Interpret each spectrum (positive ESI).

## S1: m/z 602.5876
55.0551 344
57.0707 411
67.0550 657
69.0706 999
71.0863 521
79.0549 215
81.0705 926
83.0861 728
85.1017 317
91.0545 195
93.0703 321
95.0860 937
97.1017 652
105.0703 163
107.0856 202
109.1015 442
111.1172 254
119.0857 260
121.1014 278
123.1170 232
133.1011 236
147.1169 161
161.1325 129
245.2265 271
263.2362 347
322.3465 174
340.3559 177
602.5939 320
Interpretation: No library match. Ranked ion formulas (unconfirmed): C40H76NO2+, score 0.84. Under C40H76NO2+: fragment formulas: 245.2265 C18H29+, 161.1325 C12H17+, 147.1169 C11H15+, 133.1011 C10H13+, 123.1170 C9H15+, 121.1014 C9H13+, 119.0857 C9H11+, 111.1172 C8H15+, 109.1015 C8H13+, 107.0856 C8H11+, 105.0703 C8H9+, 97.1017 C7H13+, 95.0860 C7H11+, 93.0703 C7H9+, 91.0545 C7H7+, 85.1017 C6H13+, 83.0861 C6H11+, 81.0705 C6H9+, 79.0549 C6H7+, 71.0863 C5H11+, 69.0706 C5H9+, 67.0550 C5H7+, 57.0707 C4H9+, 55.0551 C4H7+. It comes off at 1063 s.

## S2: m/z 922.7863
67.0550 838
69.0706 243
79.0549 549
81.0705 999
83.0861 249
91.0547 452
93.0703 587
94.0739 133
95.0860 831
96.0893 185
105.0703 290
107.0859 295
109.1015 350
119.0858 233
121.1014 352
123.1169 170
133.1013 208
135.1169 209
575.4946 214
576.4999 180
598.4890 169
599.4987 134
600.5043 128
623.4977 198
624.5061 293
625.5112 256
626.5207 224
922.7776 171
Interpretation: Tentative composition C59H104NO6+. Estimated probability 0.78. It comes off at 1063 s.
Fragment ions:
  67.0550 C5H7+
  69.0706 C5H9+
  79.0549 C6H7+
  81.0705 C6H9+
  83.0861 C6H11+
  91.0547 C7H7+
  93.0703 C7H9+
  95.0860 C7H11+
  105.0703 C8H9+
  107.0859 C8H11+
  109.1015 C8H13+
  119.0858 C9H11+
  121.1014 C9H13+
  123.1169 C9H15+
  133.1013 C10H13+
  135.1169 C10H15+
  575.4946 C36H65NO4+•
  576.4999 C36H66NO4+

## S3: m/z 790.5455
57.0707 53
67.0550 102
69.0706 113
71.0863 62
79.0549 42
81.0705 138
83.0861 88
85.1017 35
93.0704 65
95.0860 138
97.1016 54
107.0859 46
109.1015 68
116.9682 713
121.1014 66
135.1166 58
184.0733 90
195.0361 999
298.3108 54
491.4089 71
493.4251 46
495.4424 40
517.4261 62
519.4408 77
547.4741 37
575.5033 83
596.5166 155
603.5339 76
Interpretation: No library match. No confident formula. Small ions: 121.1014 C9H13+, 109.1015 C8H13+, 97.1016 C7H13+, 95.0860 C7H11+, 93.0704 C7H9+, 83.0861 C6H11+, 81.0705 C6H9+, 71.0863 C5H11+, 69.0706 C5H9+, 67.0550 C5H7+. It comes off at 1060 s.

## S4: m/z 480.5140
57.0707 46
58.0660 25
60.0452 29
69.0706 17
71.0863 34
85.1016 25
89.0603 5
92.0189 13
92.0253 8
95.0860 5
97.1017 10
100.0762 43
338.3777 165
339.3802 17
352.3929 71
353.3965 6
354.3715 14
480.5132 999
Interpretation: The ion is C32H66NO+. It comes off at 1063 s.

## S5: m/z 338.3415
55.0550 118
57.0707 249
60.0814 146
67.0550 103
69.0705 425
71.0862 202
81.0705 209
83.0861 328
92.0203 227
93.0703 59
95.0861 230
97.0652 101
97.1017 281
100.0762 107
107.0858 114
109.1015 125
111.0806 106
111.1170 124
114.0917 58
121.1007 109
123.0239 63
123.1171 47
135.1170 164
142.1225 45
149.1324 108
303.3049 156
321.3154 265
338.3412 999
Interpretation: A weak lead: FA 22:1 amide, C22H43NO, [M+H]+. Estimated probability 0.57. It comes off at 1065 s.
Fragment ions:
  55.0550 C4H7+
  57.0707 C4H9+
  60.0814 C3H10N+
  67.0550 C5H7+
  69.0705 C5H9+
  71.0862 C5H11+
  81.0705 C6H9+
  83.0861 C6H11+
  93.0703 C7H9+
  95.0861 C7H11+
  97.0652 C6H9O+
  97.1017 C7H13+
  100.0762 C5H10NO+
  107.0858 C8H11+
  109.1015 C8H13+
  111.0806 C7H11O+
  111.1170 C8H15+
  114.0917 C6H12NO+
  121.1007 C9H13+
  123.1171 C9H15+
  135.1170 C10H15+
  142.1225 C8H16NO+
  149.1324 C11H17+
  303.3049 C22H39+ loss of H2O + NH3
  321.3154 C22H41O+ loss of NH3
  338.3412 precursor

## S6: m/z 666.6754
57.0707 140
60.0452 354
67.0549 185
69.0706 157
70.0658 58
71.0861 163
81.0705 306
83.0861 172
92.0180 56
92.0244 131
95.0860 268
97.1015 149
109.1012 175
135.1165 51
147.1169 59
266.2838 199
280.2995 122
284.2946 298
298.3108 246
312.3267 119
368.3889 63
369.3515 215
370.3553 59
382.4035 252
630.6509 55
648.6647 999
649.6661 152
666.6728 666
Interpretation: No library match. No confident formula. Small ions: 147.1169 C11H15+, 109.1012 C8H13+, 97.1015 C7H13+, 95.0860 C7H11+, 92.0244 C4H2N3+, 83.0861 C6H11+, 81.0705 C6H9+, 71.0861 C5H11+, 70.0658 C4H8N+, 69.0706 C5H9+, 67.0549 C5H7+. It comes off at 1051 s.

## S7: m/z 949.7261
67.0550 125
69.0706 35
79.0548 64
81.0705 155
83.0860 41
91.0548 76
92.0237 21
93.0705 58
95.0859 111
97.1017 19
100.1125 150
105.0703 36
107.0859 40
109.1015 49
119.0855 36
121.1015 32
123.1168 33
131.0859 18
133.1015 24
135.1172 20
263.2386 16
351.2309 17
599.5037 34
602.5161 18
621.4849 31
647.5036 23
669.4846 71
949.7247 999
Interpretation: Likely formula C61H98O6 ([M+Na]+, ion C61H98NaO6+). Likely class: Glycerolipids. Estimated probability 0.87. It comes off at 1062 s.
Fragment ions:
  67.0550 C5H7+
  69.0706 C5H9+
  79.0548 C6H7+
  81.0705 C6H9+
  83.0860 C6H11+
  91.0548 C7H7+
  93.0705 C7H9+
  95.0859 C7H11+
  97.1017 C7H13+
  105.0703 C8H9+
  107.0859 C8H11+
  109.1015 C8H13+
  119.0855 C9H11+
  121.1015 C9H13+
  123.1168 C9H15+
  131.0859 C10H11+
  133.1015 C10H13+
  135.1172 C10H15+
  263.2386 C18H31O+
  351.2309 C22H32NaO2+
  949.7247 precursor

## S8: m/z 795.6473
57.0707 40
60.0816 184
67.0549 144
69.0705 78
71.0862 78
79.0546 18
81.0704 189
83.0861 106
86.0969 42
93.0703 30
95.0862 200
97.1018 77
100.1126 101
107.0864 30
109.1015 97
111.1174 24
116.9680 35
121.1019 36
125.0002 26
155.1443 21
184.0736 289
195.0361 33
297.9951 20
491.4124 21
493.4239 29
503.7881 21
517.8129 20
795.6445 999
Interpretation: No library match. No confident formula. Small ions: 121.1019 C9H13+, 111.1174 C8H15+, 109.1015 C8H13+, 107.0864 C8H11+, 100.1126 C6H14N+, 97.1018 C7H13+, 95.0862 C7H11+, 93.0703 C7H9+, 86.0969 C5H12N+, 83.0861 C6H11+, 81.0704 C6H9+, 79.0546 C6H7+, 71.0862 C5H11+, 69.0705 C5H9+, 67.0549 C5H7+. It comes off at 1052 s.

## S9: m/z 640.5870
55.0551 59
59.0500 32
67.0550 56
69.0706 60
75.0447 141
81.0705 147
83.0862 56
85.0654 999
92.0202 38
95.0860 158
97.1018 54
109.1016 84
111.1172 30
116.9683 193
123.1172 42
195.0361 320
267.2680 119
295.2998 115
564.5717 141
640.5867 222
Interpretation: Tentative composition C39H78NO5+. Estimated probability 0.59. It comes off at 1056 s.
Fragment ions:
  55.0551 C4H7+
  67.0550 C5H7+
  69.0706 C5H9+
  75.0447 C3H7O2+
  81.0705 C6H9+
  83.0862 C6H11+
  85.0654 C5H9O+
  95.0860 C7H11+
  97.1018 C7H13+
  109.1016 C8H13+
  123.1172 C9H15+
  295.2998 C20H39O+
  564.5717 C37H74NO2+ loss of C2H4O3
  640.5867 precursor

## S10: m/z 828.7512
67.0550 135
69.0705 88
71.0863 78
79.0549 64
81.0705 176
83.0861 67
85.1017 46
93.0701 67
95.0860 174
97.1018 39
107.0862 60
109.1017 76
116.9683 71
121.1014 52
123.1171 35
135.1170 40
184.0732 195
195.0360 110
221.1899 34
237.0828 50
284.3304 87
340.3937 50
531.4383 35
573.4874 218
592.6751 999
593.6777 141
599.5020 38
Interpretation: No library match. No confident formula. Small ions: 121.1014 C9H13+, 109.1017 C8H13+, 107.0862 C8H11+, 95.0860 C7H11+, 93.0701 C7H9+, 83.0861 C6H11+, 81.0705 C6H9+, 79.0549 C6H7+, 71.0863 C5H11+, 69.0705 C5H9+, 67.0550 C5H7+. It comes off at 1053 s.

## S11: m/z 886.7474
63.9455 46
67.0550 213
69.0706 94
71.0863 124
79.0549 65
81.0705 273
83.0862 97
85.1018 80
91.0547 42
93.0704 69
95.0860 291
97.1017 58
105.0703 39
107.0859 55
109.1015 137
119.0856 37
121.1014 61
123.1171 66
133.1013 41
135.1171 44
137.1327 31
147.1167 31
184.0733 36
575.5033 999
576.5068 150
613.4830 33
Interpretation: The ion is C55H100NO7+. It comes off at 1059 s.

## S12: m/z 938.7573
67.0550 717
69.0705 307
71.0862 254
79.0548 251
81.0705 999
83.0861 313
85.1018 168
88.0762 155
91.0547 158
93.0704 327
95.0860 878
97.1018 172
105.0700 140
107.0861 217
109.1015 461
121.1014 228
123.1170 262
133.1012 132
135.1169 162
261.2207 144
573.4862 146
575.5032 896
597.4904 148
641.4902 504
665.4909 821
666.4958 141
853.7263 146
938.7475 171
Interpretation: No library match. No confident formula. Small ions: 135.1169 C10H15+, 133.1012 C10H13+, 123.1170 C9H15+, 121.1014 C9H13+, 109.1015 C8H13+, 107.0861 C8H11+, 105.0700 C8H9+, 97.1018 C7H13+, 95.0860 C7H11+, 93.0704 C7H9+, 91.0547 C7H7+, 88.0762 C4H10NO+, 85.1018 C6H13+, 83.0861 C6H11+, 81.0705 C6H9+, 79.0548 C6H7+, 71.0862 C5H11+, 69.0705 C5H9+, 67.0550 C5H7+. Commonly read as 91.0547 (benzyl or tropylium), though other structures fit. It comes off at 1059 s.

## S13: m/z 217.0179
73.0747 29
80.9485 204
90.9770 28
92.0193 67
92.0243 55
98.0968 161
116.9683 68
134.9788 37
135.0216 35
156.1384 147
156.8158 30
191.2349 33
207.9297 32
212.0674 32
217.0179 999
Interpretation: Likely inorganic or metal-containing ion. A better scan would help confirm this. Estimated probability 0.78. It comes off at 1065 s.

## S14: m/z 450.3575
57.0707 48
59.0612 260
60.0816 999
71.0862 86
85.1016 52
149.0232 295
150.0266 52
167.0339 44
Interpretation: Tentative composition C27H48NO4+. This ion alone may not settle the call. Estimated probability 0.54. It comes off at 1063 s.
Fragment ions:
  57.0707 C4H9+
  71.0862 C5H11+
  85.1016 C6H13+
  149.0232 C8H5O3+
  167.0339 C8H7O4+

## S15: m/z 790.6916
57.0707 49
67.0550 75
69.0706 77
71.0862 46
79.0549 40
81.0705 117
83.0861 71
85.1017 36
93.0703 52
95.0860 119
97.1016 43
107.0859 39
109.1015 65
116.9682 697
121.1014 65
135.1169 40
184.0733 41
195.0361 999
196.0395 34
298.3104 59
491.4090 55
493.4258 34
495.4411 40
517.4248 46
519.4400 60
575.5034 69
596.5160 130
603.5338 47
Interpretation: The ion is C49H92NO6+. Much of the strong signal is not assigned to this ion. It comes off at 1059 s.

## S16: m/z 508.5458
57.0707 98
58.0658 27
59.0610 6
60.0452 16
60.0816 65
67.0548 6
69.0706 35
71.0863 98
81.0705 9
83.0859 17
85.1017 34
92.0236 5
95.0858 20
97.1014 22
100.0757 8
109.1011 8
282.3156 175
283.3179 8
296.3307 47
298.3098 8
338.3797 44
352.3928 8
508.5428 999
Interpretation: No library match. No confident formula. Small ions: 97.1014 C7H13+, 95.0858 C7H11+, 85.1017 C6H13+, 83.0859 C6H11+, 81.0705 C6H9+, 71.0863 C5H11+, 69.0706 C5H9+, 58.0658 C3H8N+. It comes off at 1069 s.

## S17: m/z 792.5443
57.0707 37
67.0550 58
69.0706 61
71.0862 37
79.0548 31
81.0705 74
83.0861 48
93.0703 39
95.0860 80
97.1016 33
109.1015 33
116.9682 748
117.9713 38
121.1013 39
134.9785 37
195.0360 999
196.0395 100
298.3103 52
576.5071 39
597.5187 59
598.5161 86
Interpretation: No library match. No confident formula. Small ions: 95.0860 C7H11+, 81.0705 C6H9+, 69.0706 C5H9+, 67.0550 C5H7+. It comes off at 1058 s.

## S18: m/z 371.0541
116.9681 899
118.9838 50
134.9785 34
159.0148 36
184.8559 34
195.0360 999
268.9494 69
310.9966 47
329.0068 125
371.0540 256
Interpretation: Likely metal adduct ion. Estimated probability 0.78. It comes off at 1065 s.

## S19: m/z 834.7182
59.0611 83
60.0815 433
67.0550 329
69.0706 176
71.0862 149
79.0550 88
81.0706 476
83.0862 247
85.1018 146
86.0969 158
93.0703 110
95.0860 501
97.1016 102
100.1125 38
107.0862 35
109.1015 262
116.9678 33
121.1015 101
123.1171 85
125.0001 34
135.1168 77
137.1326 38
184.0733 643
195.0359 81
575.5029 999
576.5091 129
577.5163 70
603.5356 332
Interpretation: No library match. No confident formula. Small ions: 135.1168 C10H15+, 123.1171 C9H15+, 121.1015 C9H13+, 109.1015 C8H13+, 97.1016 C7H13+, 95.0860 C7H11+, 93.0703 C7H9+, 86.0969 C5H12N+, 85.1018 C6H13+, 83.0862 C6H11+, 81.0706 C6H9+, 79.0550 C6H7+, 71.0862 C5H11+, 69.0706 C5H9+, 67.0550 C5H7+, 59.0611 C2H7N2+. It comes off at 1051 s.

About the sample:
Organism: Homo sapiens
Mass spectrometer: Q-Exactive MS
Study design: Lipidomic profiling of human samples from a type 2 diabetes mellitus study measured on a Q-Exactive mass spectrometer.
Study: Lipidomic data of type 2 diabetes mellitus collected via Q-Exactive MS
